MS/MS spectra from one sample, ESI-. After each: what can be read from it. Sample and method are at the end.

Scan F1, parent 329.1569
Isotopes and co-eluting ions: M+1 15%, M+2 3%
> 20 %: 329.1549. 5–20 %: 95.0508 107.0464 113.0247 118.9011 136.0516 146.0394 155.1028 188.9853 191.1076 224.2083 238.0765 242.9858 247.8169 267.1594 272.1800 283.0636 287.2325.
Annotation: No confident match or formula. It comes off at 6.6 min. Collision energy 15.

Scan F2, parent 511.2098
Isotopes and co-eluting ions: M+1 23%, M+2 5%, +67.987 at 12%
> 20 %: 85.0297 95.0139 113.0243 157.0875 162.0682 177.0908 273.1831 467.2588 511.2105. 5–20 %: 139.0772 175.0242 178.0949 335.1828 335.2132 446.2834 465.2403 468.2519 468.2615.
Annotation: Unknown. It comes off at 6.9 min. Collision energy 15.

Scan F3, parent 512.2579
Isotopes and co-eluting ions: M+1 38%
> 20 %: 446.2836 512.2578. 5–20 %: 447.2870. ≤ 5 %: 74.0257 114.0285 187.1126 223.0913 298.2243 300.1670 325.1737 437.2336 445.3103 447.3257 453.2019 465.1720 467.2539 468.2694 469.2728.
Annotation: Precursor loses CO2 to 468.2694. It comes off at 7.4 min. Collision energy 15.

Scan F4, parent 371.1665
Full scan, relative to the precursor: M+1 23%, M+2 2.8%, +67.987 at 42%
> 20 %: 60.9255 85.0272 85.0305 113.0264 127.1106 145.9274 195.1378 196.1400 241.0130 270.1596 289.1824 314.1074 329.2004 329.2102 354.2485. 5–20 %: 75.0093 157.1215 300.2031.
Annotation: Not annotated. It comes off at 7.5 min. Collision energy 15.

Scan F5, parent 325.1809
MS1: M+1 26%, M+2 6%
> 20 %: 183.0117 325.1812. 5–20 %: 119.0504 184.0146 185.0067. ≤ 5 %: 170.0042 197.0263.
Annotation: Likely iron adduct ion: FeC12H33N2O4-. Confidence 0.54. It comes off at 7.6 min. Collision energy 15.

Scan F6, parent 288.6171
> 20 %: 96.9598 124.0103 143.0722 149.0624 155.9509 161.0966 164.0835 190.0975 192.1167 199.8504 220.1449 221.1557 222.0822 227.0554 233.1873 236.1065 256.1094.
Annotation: Reads as inorganic or metal-containing ion. This scan alone may not settle the call. Confidence 0.77. The spectrum may be mixed. It comes off at 7.7 min. Collision energy 15.

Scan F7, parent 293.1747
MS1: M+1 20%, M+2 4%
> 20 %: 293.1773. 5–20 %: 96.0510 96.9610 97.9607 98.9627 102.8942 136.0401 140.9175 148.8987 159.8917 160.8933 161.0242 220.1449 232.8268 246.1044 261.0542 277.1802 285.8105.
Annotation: Best ion formula, uncertain: C17H25O4-. This scan alone may not settle the call. It comes off at 7.7 min. Collision energy 15.

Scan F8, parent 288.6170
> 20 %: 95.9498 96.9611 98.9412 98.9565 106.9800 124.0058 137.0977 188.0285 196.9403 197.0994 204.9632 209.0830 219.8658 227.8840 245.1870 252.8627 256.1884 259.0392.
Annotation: Reads as multiply charged ion. This ion alone may not settle the call. Confidence 0.90. It comes off at 7.8 min. Collision energy 15.

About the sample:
Mass spectrometer: Waters SYNAPT G2-S
